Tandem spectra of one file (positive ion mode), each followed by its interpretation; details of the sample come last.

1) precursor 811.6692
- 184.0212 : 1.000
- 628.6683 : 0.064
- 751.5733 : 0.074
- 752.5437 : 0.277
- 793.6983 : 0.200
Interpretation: Tentative composition C47H92N2O6P+. This scan alone may not settle the call. Much of the strong signal is not assigned to this ion. Retention 22.5 min.

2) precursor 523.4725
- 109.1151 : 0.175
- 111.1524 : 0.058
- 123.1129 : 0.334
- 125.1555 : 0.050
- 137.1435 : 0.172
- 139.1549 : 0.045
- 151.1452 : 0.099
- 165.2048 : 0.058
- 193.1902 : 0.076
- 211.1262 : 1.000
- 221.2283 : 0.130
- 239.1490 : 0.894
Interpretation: The ion is C33H63O4+. This scan alone may not settle the call. Much of the strong signal is not assigned to this ion. Retention 22.2 min.

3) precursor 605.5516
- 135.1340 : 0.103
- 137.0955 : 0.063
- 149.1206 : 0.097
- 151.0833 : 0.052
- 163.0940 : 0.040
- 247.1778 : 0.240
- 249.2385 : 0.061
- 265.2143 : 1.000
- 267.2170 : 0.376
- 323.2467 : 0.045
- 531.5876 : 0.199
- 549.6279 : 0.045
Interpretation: The ion is C39H73O4+. This scan alone may not settle the call. Retention 22.7 min.

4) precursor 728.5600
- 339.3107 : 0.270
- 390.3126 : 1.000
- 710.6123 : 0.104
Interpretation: Tentative composition C41H79NO7P+. Class: Glycerophospholipids. This scan alone may not settle the call. Confidence 0.79. Retention 22.2 min.

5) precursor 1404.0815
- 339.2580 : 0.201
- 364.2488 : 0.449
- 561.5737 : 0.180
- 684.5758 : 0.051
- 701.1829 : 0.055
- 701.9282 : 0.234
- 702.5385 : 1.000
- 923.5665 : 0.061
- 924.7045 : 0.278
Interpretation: Tentative composition C78H153N2O14P2+. Another ion of the same compound would help confirm this. Much of the strong signal is not assigned to this ion. Retention 22.0 min.

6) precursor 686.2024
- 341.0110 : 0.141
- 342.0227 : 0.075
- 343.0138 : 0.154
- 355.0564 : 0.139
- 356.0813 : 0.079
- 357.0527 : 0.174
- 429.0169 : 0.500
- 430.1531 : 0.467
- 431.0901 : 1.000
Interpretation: Reads as siloxane background ion. This scan alone may not settle the call. Confidence 0.93. Retention 22.0 min.

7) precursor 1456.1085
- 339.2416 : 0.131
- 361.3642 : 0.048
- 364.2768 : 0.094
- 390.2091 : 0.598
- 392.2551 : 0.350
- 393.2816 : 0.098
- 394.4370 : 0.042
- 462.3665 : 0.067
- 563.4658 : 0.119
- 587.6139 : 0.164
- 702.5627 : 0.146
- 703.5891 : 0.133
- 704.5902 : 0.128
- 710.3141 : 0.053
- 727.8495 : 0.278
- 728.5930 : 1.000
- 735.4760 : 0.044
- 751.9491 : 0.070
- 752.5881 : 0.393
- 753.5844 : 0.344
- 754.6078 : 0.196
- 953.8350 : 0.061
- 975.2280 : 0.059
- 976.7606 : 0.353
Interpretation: Tentative composition C82H157N2O14P2+. Another ion of the same compound would help confirm this. Much of the strong signal is not assigned to this ion. Retention 22.1 min.

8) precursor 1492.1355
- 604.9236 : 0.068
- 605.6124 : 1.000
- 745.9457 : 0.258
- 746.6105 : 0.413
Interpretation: Tentative composition C82H161N2O16P2+. Another ion of the same compound would help confirm this. Much of the strong signal is not assigned to this ion. Retention 22.6 min.

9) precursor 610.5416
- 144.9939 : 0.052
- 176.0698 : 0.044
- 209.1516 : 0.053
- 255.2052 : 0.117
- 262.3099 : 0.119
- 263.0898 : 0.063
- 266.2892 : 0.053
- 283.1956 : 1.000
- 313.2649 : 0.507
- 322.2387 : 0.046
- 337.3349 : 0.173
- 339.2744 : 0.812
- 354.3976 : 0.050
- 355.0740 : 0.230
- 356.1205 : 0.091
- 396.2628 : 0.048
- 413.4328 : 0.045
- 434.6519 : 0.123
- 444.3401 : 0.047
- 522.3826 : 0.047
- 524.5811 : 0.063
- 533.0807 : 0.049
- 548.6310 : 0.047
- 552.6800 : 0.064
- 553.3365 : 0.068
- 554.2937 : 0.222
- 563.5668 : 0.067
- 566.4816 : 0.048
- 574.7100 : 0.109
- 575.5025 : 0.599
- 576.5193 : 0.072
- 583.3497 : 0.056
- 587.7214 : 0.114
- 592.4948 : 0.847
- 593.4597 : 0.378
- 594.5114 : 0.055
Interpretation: Peaks explained: 594.5114 C36H68NO5+, 566.4816 C34H64NO5+, 322.2387 C19H32NO3+. Tentative composition C37H72NO5+. Retention 22.7 min.

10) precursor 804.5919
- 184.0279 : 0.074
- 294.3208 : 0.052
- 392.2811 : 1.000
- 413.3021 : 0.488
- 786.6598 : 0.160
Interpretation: The ion is C47H83NO7P+. Class: Glycerophospholipids. This scan alone may not settle the call. Confidence 0.96. Retention 22.6 min.

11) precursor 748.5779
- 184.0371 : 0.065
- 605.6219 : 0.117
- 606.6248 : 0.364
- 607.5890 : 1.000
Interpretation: Tentative composition C41H81NO8P+. What was isolated is the M+2 isotope of that ion. Retention 22.6 min.

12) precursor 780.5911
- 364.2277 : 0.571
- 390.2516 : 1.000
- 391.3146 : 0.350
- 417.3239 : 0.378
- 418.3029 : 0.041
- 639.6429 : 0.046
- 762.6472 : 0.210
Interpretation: Tentative composition C45H83NO7P+. Retention 22.8 min.

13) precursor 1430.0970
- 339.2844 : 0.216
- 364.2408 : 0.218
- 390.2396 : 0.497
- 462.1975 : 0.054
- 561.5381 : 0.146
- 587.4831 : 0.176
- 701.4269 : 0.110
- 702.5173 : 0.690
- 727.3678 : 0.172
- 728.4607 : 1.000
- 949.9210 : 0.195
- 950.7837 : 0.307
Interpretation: The ion is C78H156N2NaO14P2+. Another ion of the same compound would help confirm this. Much of the strong signal is not assigned to this ion. Retention 22.1 min.

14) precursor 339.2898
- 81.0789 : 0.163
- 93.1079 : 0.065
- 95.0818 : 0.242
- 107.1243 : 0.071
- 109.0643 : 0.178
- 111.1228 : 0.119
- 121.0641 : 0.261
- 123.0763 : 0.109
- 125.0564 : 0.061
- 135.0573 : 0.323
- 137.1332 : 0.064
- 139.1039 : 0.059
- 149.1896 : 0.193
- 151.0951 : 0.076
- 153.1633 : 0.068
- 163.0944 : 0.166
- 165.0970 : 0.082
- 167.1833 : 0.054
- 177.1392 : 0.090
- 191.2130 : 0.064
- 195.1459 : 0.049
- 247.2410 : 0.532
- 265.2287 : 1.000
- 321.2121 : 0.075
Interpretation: The ion is C21H39O3+. This scan alone may not settle the call. Much of the strong signal is not assigned to this ion. Retention 22.1 min.

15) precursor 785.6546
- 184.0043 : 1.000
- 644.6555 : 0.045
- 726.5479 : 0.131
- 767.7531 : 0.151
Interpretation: Tentative composition C45H90N2O6P+. Retention 22.3 min.

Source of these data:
Sample origin: Homo sapiens
Instrument: LTQ Orbitrap Velos
Study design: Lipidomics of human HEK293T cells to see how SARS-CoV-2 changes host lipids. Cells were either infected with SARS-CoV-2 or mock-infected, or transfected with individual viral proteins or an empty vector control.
Time: 24 h
Strain: HEK293T-ACE2
Material: cells
Treatment: mock infection
Data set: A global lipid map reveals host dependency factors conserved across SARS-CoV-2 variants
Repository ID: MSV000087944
